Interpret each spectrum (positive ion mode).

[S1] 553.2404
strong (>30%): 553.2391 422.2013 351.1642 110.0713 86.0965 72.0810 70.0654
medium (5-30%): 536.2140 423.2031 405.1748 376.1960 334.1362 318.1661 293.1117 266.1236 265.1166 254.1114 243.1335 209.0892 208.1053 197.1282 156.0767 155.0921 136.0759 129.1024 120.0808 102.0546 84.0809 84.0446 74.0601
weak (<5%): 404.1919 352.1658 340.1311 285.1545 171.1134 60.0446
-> By mass alone: 156.0767 C6H10N3O2+, 155.0921 C6H11N4O+, 136.0759 C8H10NO+, 120.0808 C8H10N+, 110.0713 C5H8N3+, 102.0546 C4H8NO2+, 86.0965 C5H12N+, 84.0809 C5H10N+, 84.0446 C4H6NO+, 74.0601 C3H8NO+, 72.0810 C4H10N+, 70.0654 C4H8N+. No formula scored well. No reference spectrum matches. tR 2.3 min.

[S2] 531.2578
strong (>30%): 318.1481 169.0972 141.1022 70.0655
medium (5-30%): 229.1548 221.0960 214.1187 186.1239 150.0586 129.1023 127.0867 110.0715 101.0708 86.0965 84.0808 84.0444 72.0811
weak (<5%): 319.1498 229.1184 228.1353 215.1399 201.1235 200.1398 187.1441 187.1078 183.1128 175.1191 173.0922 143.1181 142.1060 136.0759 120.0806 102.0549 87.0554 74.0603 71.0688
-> Ion formula probably C22H39N6O7S+. Confidence 0.70. tR 2.3 min.
Fragment ions: m/z 70.0655 C4H8N+ | m/z 72.0811 C4H10N+ | m/z 84.0444 C4H6NO+ | m/z 84.0808 C5H10N+ | m/z 86.0965 C5H12N+ | m/z 101.0708 C4H9N2O+ | m/z 102.0549 C4H8NO2+ | m/z 110.0715 C5H8N3+ | m/z 127.0867 C6H11N2O+ | m/z 141.1022 C7H13N2O+ | m/z 143.1181 C7H15N2O+ | m/z 150.0586 C5H12NO2S+ | m/z 169.0972 C8H13N2O2+ | m/z 186.1239 C8H16N3O2+ | m/z 201.1235 C9H17N2O3+ | m/z 214.1187 C9H16N3O3+ | m/z 229.1548 C11H21N2O3+
Candidates for C22H38N6O7S [M+H]+, with the chance of each: CSCCC(NC(=O)C(C)NC(=O)C1CCCN1C(=O)C(NC(=O)C(N)CC(N)=O)C(C)C)C(=O)O (in silico) (0.17) | something else (0.83)

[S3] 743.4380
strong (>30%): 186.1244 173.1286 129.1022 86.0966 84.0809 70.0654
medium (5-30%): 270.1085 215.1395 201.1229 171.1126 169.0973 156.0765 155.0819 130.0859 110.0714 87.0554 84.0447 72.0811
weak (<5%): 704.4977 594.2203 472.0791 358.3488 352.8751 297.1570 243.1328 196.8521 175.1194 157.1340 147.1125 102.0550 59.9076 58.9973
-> By mass alone: 173.1286 C8H17N2O2+, 169.0973 C8H13N2O2+, 156.0765 C6H10N3O2+, 155.0819 C7H11N2O2+, 110.0714 C5H8N3+, 87.0554 C3H7N2O+, 86.0966 C5H12N+, 84.0809 C5H10N+, 84.0447 C4H6NO+, 72.0811 C4H10N+, 70.0654 C4H8N+. No formula scored well. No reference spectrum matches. tR 2.3 min.

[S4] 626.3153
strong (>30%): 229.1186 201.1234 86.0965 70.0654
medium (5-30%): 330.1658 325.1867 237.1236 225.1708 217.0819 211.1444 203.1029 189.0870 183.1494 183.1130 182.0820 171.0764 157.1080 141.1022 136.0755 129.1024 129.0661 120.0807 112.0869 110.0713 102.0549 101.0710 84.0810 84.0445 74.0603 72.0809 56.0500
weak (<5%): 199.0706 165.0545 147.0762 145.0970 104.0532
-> By mass alone: 171.0764 C7H11N2O3+, 157.1080 C6H13N4O+, 141.1022 C7H13N2O+, 136.0755 C8H10NO+, 129.0661 C5H9N2O2+, 120.0807 C8H10N+, 112.0869 C5H10N3+, 110.0713 C5H8N3+, 102.0549 C4H8NO2+, 101.0710 C4H9N2O+, 86.0965 C5H12N+, 84.0810 C5H10N+, 84.0445 C4H6NO+, 74.0603 C3H8NO+, 72.0809 C4H10N+, 70.0654 C4H8N+, 56.0500 C3H6N+. No formula scored well. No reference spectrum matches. tR 2.4 min.

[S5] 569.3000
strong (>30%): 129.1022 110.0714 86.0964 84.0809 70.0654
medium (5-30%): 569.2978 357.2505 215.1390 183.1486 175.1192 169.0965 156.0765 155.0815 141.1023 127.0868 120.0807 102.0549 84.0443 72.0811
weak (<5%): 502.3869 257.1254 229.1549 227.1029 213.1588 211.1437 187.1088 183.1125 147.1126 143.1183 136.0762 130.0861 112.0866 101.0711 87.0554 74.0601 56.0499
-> By mass alone: 156.0765 C6H10N3O2+, 155.0815 C7H11N2O2+, 141.1023 C7H13N2O+, 127.0868 C6H11N2O+, 120.0807 C8H10N+, 110.0714 C5H8N3+, 102.0549 C4H8NO2+, 86.0964 C5H12N+, 84.0809 C5H10N+, 84.0443 C4H6NO+, 72.0811 C4H10N+, 70.0654 C4H8N+. No formula scored well. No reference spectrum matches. tR 2.3 min.

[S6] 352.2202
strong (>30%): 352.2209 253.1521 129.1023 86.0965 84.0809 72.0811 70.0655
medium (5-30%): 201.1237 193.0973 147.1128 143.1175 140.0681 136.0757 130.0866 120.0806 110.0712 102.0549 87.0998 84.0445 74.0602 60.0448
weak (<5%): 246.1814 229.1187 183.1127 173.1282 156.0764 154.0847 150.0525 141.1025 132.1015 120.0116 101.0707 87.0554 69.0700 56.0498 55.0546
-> Likely formula C16H31N3O4 ([M+Na]+, ion C16H31N3NaO4+). Confidence 0.84. tR 2.3 min.
Fragment ions: m/z 60.0448 C2H6NO+ | m/z 70.0655 C4H8N+ | m/z 72.0811 C4H10N+ | m/z 74.0602 C3H8NO+ | m/z 84.0445 C4H6NO+ | m/z 84.0809 C5H10N+ | m/z 86.0965 C5H12N+ | m/z 102.0549 C4H8NO2+ | m/z 110.0712 C5H8N3+ | m/z 120.0806 C8H10N+ | m/z 130.0866 C6H12NO2+ | m/z 136.0757 C8H10NO+ | m/z 140.0681 C5H11NNaO2+ | m/z 143.1175 C7H15N2O+ | m/z 147.1128 C6H15N2O2+ | m/z 173.1282 C8H17N2O2+ | m/z 193.0973 C10H13N2O2+ | m/z 201.1237 C9H17N2O3+ | m/z 253.1521 C11H22N2NaO3+ (C5H9NO lost) | m/z 352.2209 C16H31N3NaO4+ (precursor)

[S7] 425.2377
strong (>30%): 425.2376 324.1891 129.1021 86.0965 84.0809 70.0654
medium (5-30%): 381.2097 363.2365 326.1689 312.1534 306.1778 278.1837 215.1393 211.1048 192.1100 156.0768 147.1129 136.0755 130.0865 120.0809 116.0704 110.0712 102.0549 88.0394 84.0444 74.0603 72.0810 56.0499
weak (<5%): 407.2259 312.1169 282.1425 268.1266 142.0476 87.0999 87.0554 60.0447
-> Ion formula probably C18H34N4NaO6+. Confidence 0.53. tR 2.4 min.
Fragment ions: m/z 56.0499 C3H6N+ | m/z 60.0447 C2H6NO+ | m/z 70.0654 C4H8N+ | m/z 72.0810 C4H10N+ | m/z 74.0603 C3H8NO+ | m/z 84.0444 C4H6NO+ | m/z 84.0809 C5H10N+ | m/z 86.0965 C5H12N+ | m/z 87.0554 C3H7N2O+ | m/z 88.0394 C3H6NO2+ | m/z 102.0549 C4H8NO2+ | m/z 110.0712 C5H8N3+ | m/z 116.0704 C5H10NO2+ | m/z 120.0809 C8H10N+ | m/z 130.0865 C6H12NO2+ | m/z 136.0755 C8H10NO+ | m/z 142.0476 C4H9NNaO3+ | m/z 147.1129 C6H15N2O2+ | m/z 156.0768 C6H10N3O2+ | m/z 192.1100 C8H15N3NaO+ | m/z 211.1048 C8H16N2NaO3+ | m/z 215.1393 C10H19N2O3+ | m/z 268.1266 C10H19N3NaO4+ | m/z 278.1837 C13H25N3NaO2+ | m/z 282.1425 C11H21N3NaO4+ | m/z 306.1778 C14H25N3NaO3+ | m/z 312.1169 C11H19N3NaO6+ | m/z 312.1534 C12H23N3NaO5+ | m/z 324.1891 C14H27N3NaO4+ | m/z 326.1689 C13H25N3NaO5+ (C5H9NO lost) | m/z 363.2365 C17H32N4NaO3+ (CH2O3 lost) | m/z 381.2097 C16H30N4NaO5+ (C2H4O lost) | m/z 407.2259 C18H32N4NaO5+ (H2O lost) | m/z 425.2376 C18H34N4NaO6+ (precursor)

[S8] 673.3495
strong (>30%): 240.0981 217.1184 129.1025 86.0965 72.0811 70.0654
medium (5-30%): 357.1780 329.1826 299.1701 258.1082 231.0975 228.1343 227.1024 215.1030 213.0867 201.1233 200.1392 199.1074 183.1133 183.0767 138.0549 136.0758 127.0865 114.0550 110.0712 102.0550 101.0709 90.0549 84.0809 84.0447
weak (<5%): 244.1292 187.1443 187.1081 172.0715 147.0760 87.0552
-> Ion formula probably C28H49N8O11+. Confidence 0.71. tR 2.4 min.
Fragment ions: m/z 70.0654 C4H8N+ | m/z 72.0811 C4H10N+ | m/z 84.0447 C4H6NO+ | m/z 84.0809 C5H10N+ | m/z 86.0965 C5H12N+ | m/z 87.0552 C3H7N2O+ | m/z 90.0549 C3H8NO2+ | m/z 101.0709 C4H9N2O+ | m/z 102.0550 C4H8NO2+ | m/z 110.0712 C5H8N3+ | m/z 114.0550 C5H8NO2+ | m/z 127.0865 C6H11N2O+ | m/z 136.0758 C8H10NO+ | m/z 138.0549 C7H8NO2+ | m/z 147.0760 C5H11N2O3+ | m/z 172.0715 C6H10N3O3+ | m/z 183.0767 C8H11N2O3+ | m/z 183.1133 C9H15N2O2+ | m/z 187.1081 C8H15N2O3+ | m/z 187.1443 C9H19N2O2+ | m/z 199.1074 C9H15N2O3+ | m/z 200.1392 C9H18N3O2+ | m/z 201.1233 C9H17N2O3+ | m/z 213.0867 C9H13N2O4+ | m/z 215.1030 C9H15N2O4+ | m/z 217.1184 C9H17N2O4+ | m/z 227.1024 C10H15N2O4+ | m/z 228.1343 C10H18N3O3+ | m/z 231.0975 C9H15N2O5+ | m/z 240.0981 C10H14N3O4+ | m/z 244.1292 C10H18N3O4+ | m/z 258.1082 C10H16N3O5+

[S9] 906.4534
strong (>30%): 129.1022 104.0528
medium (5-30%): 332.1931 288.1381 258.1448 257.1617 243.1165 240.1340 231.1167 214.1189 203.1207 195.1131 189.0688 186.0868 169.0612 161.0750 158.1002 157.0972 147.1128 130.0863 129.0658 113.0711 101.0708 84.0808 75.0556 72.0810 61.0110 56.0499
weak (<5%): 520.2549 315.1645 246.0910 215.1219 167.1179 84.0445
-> By mass alone: 157.0972 C7H13N2O2+, 147.1128 C6H15N2O2+, 130.0863 C6H12NO2+, 129.0658 C5H9N2O2+, 113.0711 C5H9N2O+, 101.0708 C4H9N2O+, 84.0808 C5H10N+, 75.0556 C2H7N2O+, 72.0810 C4H10N+, 56.0499 C3H6N+. No formula scored well. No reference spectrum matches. tR 2.4 min.

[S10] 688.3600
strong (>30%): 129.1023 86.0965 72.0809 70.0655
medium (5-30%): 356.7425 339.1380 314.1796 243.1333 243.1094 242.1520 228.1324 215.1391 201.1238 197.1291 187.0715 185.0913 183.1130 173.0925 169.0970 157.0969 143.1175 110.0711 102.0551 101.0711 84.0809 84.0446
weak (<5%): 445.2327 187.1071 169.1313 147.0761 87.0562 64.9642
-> By mass alone: 110.0711 C5H8N3+, 102.0551 C4H8NO2+, 101.0711 C4H9N2O+, 86.0965 C5H12N+, 84.0809 C5H10N+, 84.0446 C4H6NO+, 72.0809 C4H10N+, 70.0655 C4H8N+. No formula scored well. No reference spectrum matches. tR 2.3 min.

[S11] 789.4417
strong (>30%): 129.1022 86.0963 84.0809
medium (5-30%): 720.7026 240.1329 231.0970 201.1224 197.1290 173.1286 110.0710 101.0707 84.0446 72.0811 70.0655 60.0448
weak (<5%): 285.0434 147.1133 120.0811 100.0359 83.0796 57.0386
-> By mass alone: 173.1286 C8H17N2O2+, 110.0710 C5H8N3+, 101.0707 C4H9N2O+, 86.0963 C5H12N+, 84.0809 C5H10N+, 84.0446 C4H6NO+, 72.0811 C4H10N+, 70.0655 C4H8N+, 60.0448 C2H6NO+. No formula scored well. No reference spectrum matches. tR 2.3 min.

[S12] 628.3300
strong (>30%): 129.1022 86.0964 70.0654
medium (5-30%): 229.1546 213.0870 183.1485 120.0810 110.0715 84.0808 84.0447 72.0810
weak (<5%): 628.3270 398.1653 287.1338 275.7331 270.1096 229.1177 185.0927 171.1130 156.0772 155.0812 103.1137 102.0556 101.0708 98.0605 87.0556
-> Likely formula C27H45N7O10 ([M+H]+, ion C27H46N7O10+). A better scan would help confirm this. Confidence 0.79. tR 2.3 min.
Fragment ions: m/z 70.0654 C4H8N+ | m/z 72.0810 C4H10N+ | m/z 84.0447 C4H6NO+ | m/z 84.0808 C5H10N+ | m/z 86.0964 C5H12N+ | m/z 102.0556 C4H8NO2+ | m/z 110.0715 C5H8N3+ | m/z 120.0810 C8H10N+ | m/z 183.1485 C10H19N2O+ | m/z 185.0927 C8H13N2O3+ | m/z 213.0870 C9H13N2O4+ | m/z 229.1546 C11H21N2O3+ | m/z 628.3270 C27H46N7O10+ (precursor)

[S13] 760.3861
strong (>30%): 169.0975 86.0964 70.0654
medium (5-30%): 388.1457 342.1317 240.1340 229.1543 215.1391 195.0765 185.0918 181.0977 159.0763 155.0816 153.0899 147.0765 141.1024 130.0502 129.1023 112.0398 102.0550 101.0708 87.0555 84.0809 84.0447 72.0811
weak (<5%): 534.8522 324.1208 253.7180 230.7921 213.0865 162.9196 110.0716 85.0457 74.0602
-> By mass alone: 169.0975 C8H13N2O2+, 159.0763 C6H11N2O3+, 155.0816 C7H11N2O2+, 147.0765 C5H11N2O3+, 141.1024 C7H13N2O+, 130.0502 C5H8NO3+, 112.0398 C5H6NO2+, 102.0550 C4H8NO2+, 101.0708 C4H9N2O+, 87.0555 C3H7N2O+, 86.0964 C5H12N+, 84.0809 C5H10N+, 84.0447 C4H6NO+, 72.0811 C4H10N+, 70.0654 C4H8N+. No formula scored well. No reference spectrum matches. tR 2.4 min.

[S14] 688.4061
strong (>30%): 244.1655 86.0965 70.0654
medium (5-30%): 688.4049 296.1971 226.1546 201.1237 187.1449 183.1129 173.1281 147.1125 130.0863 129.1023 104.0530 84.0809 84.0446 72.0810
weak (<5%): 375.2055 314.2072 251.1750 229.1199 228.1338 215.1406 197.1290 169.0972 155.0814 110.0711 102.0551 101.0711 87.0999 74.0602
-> Ion formula probably C31H58N7O8S+. Confidence 0.71. tR 2.4 min.
Fragment ions: m/z 70.0654 C4H8N+ | m/z 72.0810 C4H10N+ | m/z 84.0446 C4H6NO+ | m/z 84.0809 C5H10N+ | m/z 86.0965 C5H12N+ | m/z 104.0530 C4H10NS+ | m/z 130.0863 C6H12NO2+ | m/z 147.1125 C6H15N2O2+ | m/z 173.1281 C8H17N2O2+ | m/z 183.1129 C9H15N2O2+ | m/z 187.1449 C9H19N2O2+ | m/z 201.1237 C9H17N2O3+ | m/z 226.1546 C11H20N3O2+ | m/z 244.1655 C11H22N3O3+ | m/z 296.1971 C15H26N3O3+ | m/z 688.4049 C31H58N7O8S+ (precursor)
Candidates for C31H57N7O8S [M+H]+, with the chance of each: CCC(C)C(NC(=O)C(NC(=O)C(N)C(C)C)C(C)O)C(=O)NC(CCSC)C(=O)N1CCCC1C(=O)NC(CCCCN)C(=O)O (0.21) | something else (0.79)

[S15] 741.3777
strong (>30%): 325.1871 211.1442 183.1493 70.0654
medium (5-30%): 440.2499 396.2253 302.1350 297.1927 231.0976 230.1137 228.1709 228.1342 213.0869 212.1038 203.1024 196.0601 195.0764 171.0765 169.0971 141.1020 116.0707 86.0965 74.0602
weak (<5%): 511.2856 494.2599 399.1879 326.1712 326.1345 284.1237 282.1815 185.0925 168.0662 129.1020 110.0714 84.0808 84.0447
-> Likely formula C32H52N8O12 ([M+H]+, ion C32H53N8O12+). Confidence 0.71. tR 2.4 min.
Fragment ions: m/z 70.0654 C4H8N+ | m/z 74.0602 C3H8NO+ | m/z 86.0965 C5H12N+ | m/z 110.0714 C5H8N3+ | m/z 116.0707 C5H10NO2+ | m/z 141.1020 C7H13N2O+ | m/z 169.0971 C8H13N2O2+ | m/z 171.0765 C7H11N2O3+ | m/z 183.1493 C10H19N2O+ | m/z 195.0764 C9H11N2O3+ | m/z 196.0601 C9H10NO4+ | m/z 203.1024 C8H15N2O4+ | m/z 211.1442 C11H19N2O2+ | m/z 212.1038 C9H14N3O3+ | m/z 213.0869 C9H13N2O4+ | m/z 228.1342 C10H18N3O3+ | m/z 228.1709 C11H22N3O2+ | m/z 230.1137 C9H16N3O4+ | m/z 231.0976 C9H15N2O5+ | m/z 282.1815 C14H24N3O3+ | m/z 297.1927 C14H25N4O3+ | m/z 396.2253 C18H30N5O5+
Candidates for C32H52N8O12 [M+H]+, with the chance of each: CC(C)CC(NC(=O)C1CCCN1C(=O)C(C)NC(=O)C(CCC(=O)O)NC(=O)C(N)C(C)O)C(=O)NC(CC(N)=O)C(=O)N1CCCC1C(=O)O (in silico) (0.12) | something else (0.88)

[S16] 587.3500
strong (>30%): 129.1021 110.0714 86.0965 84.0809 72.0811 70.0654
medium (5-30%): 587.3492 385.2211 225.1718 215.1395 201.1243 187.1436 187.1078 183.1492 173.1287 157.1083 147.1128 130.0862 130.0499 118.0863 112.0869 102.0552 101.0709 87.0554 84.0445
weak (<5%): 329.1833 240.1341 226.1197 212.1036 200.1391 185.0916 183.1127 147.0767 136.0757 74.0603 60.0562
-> Likely formula C25H46N8O8 ([M+H]+, ion C25H47N8O8+). Confidence 0.86. tR 2.4 min.
Fragment ions: m/z 70.0654 C4H8N+ | m/z 72.0811 C4H10N+ | m/z 74.0603 C3H8NO+ | m/z 84.0445 C4H6NO+ | m/z 84.0809 C5H10N+ | m/z 86.0965 C5H12N+ | m/z 87.0554 C3H7N2O+ | m/z 101.0709 C4H9N2O+ | m/z 102.0552 C4H8NO2+ | m/z 110.0714 C5H8N3+ | m/z 112.0869 C5H10N3+ | m/z 118.0863 C5H12NO2+ | m/z 130.0499 C5H8NO3+ | m/z 130.0862 C6H12NO2+ | m/z 136.0757 C8H10NO+ | m/z 147.0767 C5H11N2O3+ | m/z 147.1128 C6H15N2O2+ | m/z 157.1083 C6H13N4O+ | m/z 173.1287 C8H17N2O2+ | m/z 183.1492 C10H19N2O+ | m/z 185.0916 C8H13N2O3+ | m/z 187.1078 C8H15N2O3+ | m/z 187.1436 C9H19N2O2+ | m/z 200.1391 C9H18N3O2+ | m/z 201.1243 C9H17N2O3+ | m/z 215.1395 C10H19N2O3+ | m/z 225.1718 C11H21N4O+ | m/z 240.1341 C11H18N3O3+ | m/z 587.3492 C25H47N8O8+ (precursor)

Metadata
Source: Mus musculus
MS platform: Q Exactive
Sample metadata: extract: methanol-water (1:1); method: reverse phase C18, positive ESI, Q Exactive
Data set: ABX 3D Mouse Plates 1-16
